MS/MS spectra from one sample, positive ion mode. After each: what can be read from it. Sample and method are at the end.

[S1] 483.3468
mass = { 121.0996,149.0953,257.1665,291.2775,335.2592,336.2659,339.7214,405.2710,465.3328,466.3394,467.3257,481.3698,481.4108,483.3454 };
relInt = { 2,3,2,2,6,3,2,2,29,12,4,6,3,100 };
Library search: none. Formula candidates: C26H47N2O6+ 0.12. Observed at 12.2 min.

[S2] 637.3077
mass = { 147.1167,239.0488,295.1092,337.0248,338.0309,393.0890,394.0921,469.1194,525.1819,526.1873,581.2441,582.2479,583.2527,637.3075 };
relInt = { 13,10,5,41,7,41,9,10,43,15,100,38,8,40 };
Tentative composition C33H51O8P2+. Observed at 12.3 min.
Assigned peaks: 637.3075 = C33H51O8P2+ precursor; 581.2441 = C29H43O8P2+ (C4H8 lost); 525.1819 = C25H35O8P2+; 469.1194 = C21H27O8P2+; 393.0890 = C15H23O8P2+; 295.1092 = C15H20O4P+; 147.1167 = C11H15+
Chance of each structure for C33H50O8P2 [M+H]+: CC(C)(C)c1ccc(OP2(=O)OCC3(CO2)COP(=O)(Oc2ccc(C(C)(C)C)cc2C(C)(C)C)OC3)c(C(C)(C)C)c1: 0.47; not listed: 0.53

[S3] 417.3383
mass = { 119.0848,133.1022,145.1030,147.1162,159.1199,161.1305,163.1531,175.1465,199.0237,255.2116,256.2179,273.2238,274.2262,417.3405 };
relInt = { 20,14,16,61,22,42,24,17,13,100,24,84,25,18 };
Tentatively Tigogenin, CC1CCC2(OC1)OC1CC3C4CCC5CC(O)CCC5(C)C4CCC3(C)C1C2C or a related isomer (C27H44O3, [M+H]+). Observed at 12.7 min.

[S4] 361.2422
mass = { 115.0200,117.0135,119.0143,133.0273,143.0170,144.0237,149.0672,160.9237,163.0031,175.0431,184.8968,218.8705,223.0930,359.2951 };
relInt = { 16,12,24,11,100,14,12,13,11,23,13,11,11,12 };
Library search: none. No confident formula. Observed at 12.7 min.

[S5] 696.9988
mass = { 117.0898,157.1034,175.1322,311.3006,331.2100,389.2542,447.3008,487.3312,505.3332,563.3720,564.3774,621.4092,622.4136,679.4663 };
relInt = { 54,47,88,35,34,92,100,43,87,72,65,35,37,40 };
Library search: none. No confident formula. Observed at 12.8 min.

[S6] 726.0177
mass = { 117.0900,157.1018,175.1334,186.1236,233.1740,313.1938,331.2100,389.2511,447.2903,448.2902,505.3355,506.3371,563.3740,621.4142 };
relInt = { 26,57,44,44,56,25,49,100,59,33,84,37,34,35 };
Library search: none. No confident formula. Small ions: 157.1018 C12H13+. Observed at 13.1 min.

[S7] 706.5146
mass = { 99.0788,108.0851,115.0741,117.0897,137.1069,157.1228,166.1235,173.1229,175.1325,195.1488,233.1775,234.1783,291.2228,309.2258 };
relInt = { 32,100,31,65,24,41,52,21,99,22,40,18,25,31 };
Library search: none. No confident formula. Small ions: 166.1235 C10H16NO+, 157.1228 C9H17O2+, 137.1069 C8H13N2+. Observed at 13.2 min.

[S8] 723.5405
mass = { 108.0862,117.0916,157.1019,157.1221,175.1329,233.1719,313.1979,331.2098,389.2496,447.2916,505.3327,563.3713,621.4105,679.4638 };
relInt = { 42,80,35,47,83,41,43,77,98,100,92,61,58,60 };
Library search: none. No confident formula. Small ions: 157.1019 C12H13+, 117.0916 C6H13O2+. Observed at 13.2 min.

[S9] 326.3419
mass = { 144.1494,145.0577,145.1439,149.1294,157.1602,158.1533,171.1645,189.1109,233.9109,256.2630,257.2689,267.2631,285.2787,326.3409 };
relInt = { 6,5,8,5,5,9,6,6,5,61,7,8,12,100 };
[M+H]+ of C21H43NO; probably amylamine-C16:0, CCCCCCCCCCCCCCCC(=O)NCCCCC or a near isomer. Observed at 13.2 min.
Assigned peaks: 326.3409 = C21H44NO+ precursor; 256.2630 = C16H34NO+ (C5H10 lost); 158.1533 = C9H20NO+

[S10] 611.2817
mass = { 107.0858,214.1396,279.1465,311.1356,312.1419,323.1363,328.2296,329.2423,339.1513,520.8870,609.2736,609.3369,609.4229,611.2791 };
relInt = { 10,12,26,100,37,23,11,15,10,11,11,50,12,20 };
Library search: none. No confident formula. Small ions: 107.0858 C8H11+. Observed at 13.4 min.

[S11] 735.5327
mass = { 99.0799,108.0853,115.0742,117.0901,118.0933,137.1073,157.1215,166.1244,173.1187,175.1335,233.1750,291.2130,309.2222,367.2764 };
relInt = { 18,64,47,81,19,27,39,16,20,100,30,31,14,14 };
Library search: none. No confident formula. Small ions: 137.1073 C8H13N2+. Observed at 13.4 min.

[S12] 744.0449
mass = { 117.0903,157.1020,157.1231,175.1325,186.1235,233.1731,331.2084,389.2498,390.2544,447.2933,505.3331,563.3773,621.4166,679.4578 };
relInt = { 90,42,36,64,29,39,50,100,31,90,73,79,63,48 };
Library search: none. No confident formula. Small ions: 157.1231 C9H17O2+, 157.1020 C12H13+. Observed at 13.5 min.

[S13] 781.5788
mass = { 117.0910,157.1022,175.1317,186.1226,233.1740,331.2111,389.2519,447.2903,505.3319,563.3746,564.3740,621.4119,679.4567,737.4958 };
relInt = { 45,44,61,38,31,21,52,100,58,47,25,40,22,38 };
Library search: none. No confident formula. Small ions: 157.1022 C12H13+. Observed at 13.8 min.

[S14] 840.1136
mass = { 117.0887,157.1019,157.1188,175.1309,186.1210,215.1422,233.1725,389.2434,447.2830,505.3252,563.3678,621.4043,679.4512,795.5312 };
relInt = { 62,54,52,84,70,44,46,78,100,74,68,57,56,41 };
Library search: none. No confident formula. Small ions: 157.1019 C12H13+. Observed at 14.3 min.

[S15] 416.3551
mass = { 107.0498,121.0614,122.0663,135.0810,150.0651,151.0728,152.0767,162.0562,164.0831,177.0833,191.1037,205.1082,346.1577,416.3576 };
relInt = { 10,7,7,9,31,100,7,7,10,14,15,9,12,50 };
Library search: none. No confident formula. Small ions: 135.0810 C9H11O+, 107.0498 C7H7O+. Observed at 14.6 min.

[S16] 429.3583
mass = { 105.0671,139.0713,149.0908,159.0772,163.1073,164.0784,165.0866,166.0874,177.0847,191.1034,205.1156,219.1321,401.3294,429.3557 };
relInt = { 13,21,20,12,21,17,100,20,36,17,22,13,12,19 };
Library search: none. No confident formula. Small ions: 163.1073 C6H15N2O3+. Observed at 14.9 min.

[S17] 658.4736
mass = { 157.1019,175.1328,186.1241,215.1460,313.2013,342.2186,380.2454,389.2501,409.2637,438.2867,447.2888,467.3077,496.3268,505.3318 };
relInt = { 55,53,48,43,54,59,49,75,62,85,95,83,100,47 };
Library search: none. No confident formula. Small ions: 157.1019 C12H13+. Observed at 16.1 min.

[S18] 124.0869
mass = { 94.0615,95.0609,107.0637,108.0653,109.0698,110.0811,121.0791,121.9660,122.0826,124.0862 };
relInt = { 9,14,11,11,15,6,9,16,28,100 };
Ion C6H10N3+, likely [M+H]+ of C6H9N3; structure open. Observed at 16.2 min.

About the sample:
Species: Homo sapiens
Acquired on: maXis
Study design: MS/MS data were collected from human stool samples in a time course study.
Method: maXis instrument, MS/MS
Material: stool
Study: Human Stool Study from Human Stool
Repository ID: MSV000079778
